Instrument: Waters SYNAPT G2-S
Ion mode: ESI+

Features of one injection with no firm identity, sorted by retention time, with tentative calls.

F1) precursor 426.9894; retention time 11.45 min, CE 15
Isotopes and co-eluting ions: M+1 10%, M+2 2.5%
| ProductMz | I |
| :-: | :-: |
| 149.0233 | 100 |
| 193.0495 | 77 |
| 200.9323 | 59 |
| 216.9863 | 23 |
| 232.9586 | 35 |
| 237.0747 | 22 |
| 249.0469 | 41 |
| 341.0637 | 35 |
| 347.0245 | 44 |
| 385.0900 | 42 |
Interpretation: Likely Uridine 5'-diphosphate, O=c1ccn(C2OC(COP(=O)(O)OP(=O)(O)O)C(O)C2O)c(=O)[nH]1 or a close isomer (C9H14N2O12P2, [M+Na]+). Likely class: Pyrimidine nucleotides. Estimated probability 0.80.
Candidates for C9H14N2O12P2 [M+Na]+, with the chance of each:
  Uridine 5'-diphosphate, O=c1ccn(C2OC(COP(=O)(O)OP(=O)(O)O)C(O)C2O)c(=O)[nH]1, p=0.50
  O=c1ccn(C2OC(CO)C(OP(=O)(O)OP(=O)(O)O)C2O)c(=O)[nH]1, p=0.03
  something else, p=0.47
Peak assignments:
  232.9586 = CH8NaO8P2+
  347.0245 = C9H13N2NaO9P+ (loss of HPO3)

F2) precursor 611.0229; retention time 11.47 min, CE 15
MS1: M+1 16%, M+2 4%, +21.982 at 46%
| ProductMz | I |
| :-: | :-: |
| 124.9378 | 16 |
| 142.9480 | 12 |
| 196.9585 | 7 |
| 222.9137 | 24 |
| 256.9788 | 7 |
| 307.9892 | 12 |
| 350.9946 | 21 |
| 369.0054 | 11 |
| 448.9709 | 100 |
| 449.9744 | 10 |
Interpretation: Likely inorganic or metal-containing ion. Estimated probability 0.80.

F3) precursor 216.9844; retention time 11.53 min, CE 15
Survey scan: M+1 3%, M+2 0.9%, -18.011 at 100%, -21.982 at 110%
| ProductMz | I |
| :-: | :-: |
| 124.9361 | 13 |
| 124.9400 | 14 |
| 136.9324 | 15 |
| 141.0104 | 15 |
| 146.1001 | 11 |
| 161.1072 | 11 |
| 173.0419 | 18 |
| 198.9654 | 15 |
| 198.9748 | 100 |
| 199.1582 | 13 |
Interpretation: Likely inorganic or metal-containing ion. This scan alone may not settle the call. Estimated probability 0.78.
